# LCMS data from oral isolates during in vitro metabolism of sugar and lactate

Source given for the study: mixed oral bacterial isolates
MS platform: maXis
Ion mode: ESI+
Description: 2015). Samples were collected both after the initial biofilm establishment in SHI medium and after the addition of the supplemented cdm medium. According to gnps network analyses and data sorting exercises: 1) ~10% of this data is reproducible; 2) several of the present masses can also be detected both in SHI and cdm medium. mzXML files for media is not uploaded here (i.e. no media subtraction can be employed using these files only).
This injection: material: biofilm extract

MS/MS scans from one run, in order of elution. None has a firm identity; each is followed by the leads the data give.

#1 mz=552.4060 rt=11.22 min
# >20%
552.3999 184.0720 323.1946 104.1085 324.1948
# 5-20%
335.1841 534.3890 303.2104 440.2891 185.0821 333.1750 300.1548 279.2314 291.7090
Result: Ion formula probably C28H59NO7P+. Likely class: Glycerophospholipids. Confidence 0.60.
Assigned peaks: 552.3999 = C28H59NO7P+ (precursor) | 534.3890 = C28H57NO6P+ loss of H2O | 324.1948 = C14H31NO5P+ | 323.1946 = C15H32O5P+ | 300.1548 = C11H27NO6P+ | 279.2314 = C18H31O2+ | 185.0821 = C9H13O4+ | 184.0720 = C5H15NO4P+ | 104.1085 = C5H14NO+

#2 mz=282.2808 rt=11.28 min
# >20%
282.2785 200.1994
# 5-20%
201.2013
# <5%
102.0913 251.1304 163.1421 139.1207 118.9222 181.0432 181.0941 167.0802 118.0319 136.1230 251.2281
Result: Ion C18H36NO+, likely [M+H]+ of C18H35NO; structure open. Confidence 0.81.
Assigned peaks: 282.2785 = C18H36NO+ (precursor) | 200.1994 = C12H26NO+ loss of C6H10 | 102.0913 = C5H12NO+

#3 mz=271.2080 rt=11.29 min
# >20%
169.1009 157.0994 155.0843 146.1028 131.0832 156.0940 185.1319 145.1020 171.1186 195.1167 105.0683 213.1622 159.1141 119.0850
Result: Ion formula probably C19H27O+.

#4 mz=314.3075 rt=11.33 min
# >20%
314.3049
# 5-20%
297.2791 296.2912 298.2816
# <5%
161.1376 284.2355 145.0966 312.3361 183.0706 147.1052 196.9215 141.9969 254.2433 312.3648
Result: Ion C19H40NO2+, likely [M+H]+ of C19H39NO2; structure open.

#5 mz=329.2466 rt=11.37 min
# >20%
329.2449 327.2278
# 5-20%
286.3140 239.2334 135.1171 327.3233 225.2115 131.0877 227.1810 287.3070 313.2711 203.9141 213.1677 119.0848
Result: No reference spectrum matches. Formula candidates: C22H33O2+ (score 0.09, explains 30%). Fragments with one fitting formula: 135.1171 C10H15+.

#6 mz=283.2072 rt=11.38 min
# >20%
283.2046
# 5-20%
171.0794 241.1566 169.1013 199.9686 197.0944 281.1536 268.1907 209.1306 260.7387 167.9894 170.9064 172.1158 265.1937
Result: Ion formula probably C20H27O+.

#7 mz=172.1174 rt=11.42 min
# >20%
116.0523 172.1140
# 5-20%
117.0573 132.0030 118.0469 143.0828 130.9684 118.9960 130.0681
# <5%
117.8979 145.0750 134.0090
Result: Ion C9H18NS+, likely [M+H]+ of C9H17NS; structure open. Confidence 0.83.
Assigned peaks: 172.1140 = C9H18NS+ (precursor) | 130.0681 = C6H12NS+ loss of C3H6 | 116.0523 = C5H10NS+ loss of C4H8

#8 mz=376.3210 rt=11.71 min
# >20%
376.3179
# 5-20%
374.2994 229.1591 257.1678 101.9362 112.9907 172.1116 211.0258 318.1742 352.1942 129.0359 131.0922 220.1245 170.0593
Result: Ion formula probably C24H42NO2+. This scan alone may not settle the call.

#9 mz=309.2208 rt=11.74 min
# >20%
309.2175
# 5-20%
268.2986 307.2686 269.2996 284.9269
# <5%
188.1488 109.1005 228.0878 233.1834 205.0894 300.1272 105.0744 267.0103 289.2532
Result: The ion is C20H30NaO+. This ion alone may not settle the call.

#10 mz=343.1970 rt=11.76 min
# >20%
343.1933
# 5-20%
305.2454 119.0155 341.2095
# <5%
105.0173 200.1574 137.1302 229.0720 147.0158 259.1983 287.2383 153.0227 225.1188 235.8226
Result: Ion formula probably C15H27N4O5+. This spectrum alone may not be enough to confirm it.

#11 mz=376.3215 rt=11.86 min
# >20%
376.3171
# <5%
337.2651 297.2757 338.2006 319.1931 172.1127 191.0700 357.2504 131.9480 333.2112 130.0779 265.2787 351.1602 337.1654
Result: Ion formula probably C24H42NO2+. This scan alone may not settle the call.

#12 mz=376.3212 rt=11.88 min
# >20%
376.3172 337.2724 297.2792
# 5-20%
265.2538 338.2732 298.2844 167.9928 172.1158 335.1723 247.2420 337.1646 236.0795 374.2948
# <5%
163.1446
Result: Ion formula probably C24H42NO2+. This scan alone may not settle the call.

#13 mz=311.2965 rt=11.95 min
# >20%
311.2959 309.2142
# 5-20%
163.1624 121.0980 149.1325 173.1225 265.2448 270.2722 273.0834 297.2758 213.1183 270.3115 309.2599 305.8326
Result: Ion formula probably C20H39O2+. This scan alone may not settle the call.

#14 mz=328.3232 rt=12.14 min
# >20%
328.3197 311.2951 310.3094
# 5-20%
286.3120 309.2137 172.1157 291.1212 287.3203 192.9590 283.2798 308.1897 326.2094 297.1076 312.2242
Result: The ion is C20H42NO2+.

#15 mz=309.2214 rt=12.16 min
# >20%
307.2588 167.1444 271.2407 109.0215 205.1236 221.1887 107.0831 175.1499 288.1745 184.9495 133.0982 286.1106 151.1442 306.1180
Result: The ion is C20H30NaO+. This ion alone may not settle the call.

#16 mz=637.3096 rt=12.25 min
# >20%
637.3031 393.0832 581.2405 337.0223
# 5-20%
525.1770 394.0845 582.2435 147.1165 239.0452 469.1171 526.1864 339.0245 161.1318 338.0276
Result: Ion formula probably C33H51O8P2+. Confidence 0.58.
Chance of each structure for C33H50O8P2 [M+H]+: 0.47 CC(C)(C)c1ccc(OP2(=O)OCC3(CO2)COP(=O)(Oc2ccc(C(C)(C)C)cc2C(C)(C)C)OC3)c(C(C)(C)C)c1 | 0.53 other
Assigned peaks: 637.3031 = C33H51O8P2+ (precursor) | 581.2405 = C29H43O8P2+ loss of C4H8 | 525.1770 = C25H35O8P2+ | 469.1171 = C21H27O8P2+ | 393.0832 = C15H23O8P2+ | 161.1318 = C12H17+ | 147.1165 = C11H15+

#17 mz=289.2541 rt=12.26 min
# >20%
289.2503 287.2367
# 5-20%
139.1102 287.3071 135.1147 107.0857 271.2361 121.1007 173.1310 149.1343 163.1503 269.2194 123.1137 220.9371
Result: The ion is C20H33O+.

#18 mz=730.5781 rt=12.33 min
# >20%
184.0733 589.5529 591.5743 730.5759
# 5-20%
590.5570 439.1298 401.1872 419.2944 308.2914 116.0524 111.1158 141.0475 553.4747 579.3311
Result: Ion formula probably C41H81NO7P+. Likely class: Glycerophospholipids. Confidence 0.88.
Assigned peaks: 730.5759 = C41H81NO7P+ (precursor) | 591.5743 = C39H75O3+ | 589.5529 = C39H73O3+ | 553.4747 = C34H66O3P+ | 308.2914 = C20H38NO+ | 111.1158 = C8H15+

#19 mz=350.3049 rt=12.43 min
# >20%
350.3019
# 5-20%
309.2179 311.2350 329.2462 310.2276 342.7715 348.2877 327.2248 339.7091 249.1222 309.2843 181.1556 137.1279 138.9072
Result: Ion formula probably C22H40NO2+. This scan alone may not settle the call.

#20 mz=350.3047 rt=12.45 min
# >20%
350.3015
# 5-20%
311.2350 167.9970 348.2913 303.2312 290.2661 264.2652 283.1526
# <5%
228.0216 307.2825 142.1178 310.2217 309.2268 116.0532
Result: Ion formula probably C22H40NO2+. This scan alone may not settle the call.

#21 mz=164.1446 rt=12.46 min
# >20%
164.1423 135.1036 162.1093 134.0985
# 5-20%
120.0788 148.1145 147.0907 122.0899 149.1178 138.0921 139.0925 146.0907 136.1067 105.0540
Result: Ion C11H18N+, likely [M+H]+ of C11H17N; structure open.

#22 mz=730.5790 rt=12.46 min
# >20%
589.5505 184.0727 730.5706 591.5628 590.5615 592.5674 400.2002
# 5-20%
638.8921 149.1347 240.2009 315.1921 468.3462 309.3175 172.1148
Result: Ion formula probably C41H81NO7P+. Likely class: Glycerophospholipids. Confidence 0.75.
Assigned peaks: 730.5706 = C41H81NO7P+ (precursor) | 592.5674 = C38H74NO3+ | 590.5615 = C35H77NO3P+ | 589.5505 = C39H73O3+ | 468.3462 = C23H51NO6P+ | 309.3175 = C21H41O+ | 184.0727 = C5H15NO4P+

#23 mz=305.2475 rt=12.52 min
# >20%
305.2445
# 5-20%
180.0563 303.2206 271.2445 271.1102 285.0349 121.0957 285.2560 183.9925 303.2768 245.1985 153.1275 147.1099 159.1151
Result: The ion is C18H34NaO2+. This ion alone may not settle the call.

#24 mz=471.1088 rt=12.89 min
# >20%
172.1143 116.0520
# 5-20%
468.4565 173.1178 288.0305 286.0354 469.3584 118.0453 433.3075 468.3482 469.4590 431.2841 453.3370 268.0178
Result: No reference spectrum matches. Formula candidates: C19H23N2O10S+ (score 0.18, explains 53%).

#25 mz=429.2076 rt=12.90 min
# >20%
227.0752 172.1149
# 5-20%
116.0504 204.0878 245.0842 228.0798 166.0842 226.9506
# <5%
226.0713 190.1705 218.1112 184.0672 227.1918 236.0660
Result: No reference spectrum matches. Formula candidates: C20H33N2O6S+ (score 0.10, explains 86%).

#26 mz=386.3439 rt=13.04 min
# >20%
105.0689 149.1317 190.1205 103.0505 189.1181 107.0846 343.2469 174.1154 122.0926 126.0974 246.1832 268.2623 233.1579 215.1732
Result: Ion formula probably C26H44NO+.

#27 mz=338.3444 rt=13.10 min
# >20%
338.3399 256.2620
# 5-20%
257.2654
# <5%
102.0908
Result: [M+H]+ of C22H43NO; probably N-cyclohexylhexadecanamide, CCCCCCCCCCCCCCCC(=O)NC1CCCCC1 or a near isomer. Likely class: Fatty Acyls. Confidence 0.74.
Chance of each structure for C22H43NO [M+H]+: 0.74 N-cyclohexylhexadecanamide, CCCCCCCCCCCCCCCC(=O)NC1CCCCC1 | 0.26 other
Assigned peaks: 338.3399 = C22H44NO+ (precursor) | 256.2620 = C16H34NO+ loss of C6H10 | 102.0908 = C5H12NO+

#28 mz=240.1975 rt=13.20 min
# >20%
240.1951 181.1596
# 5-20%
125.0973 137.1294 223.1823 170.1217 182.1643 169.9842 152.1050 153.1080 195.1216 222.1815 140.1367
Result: Ion formula probably C14H26NO2+. This scan alone may not settle the call.

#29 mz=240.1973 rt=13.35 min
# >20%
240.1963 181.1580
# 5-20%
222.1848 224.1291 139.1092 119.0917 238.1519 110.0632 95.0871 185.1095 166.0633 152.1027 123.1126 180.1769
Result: Ion formula probably C14H26NO2+.
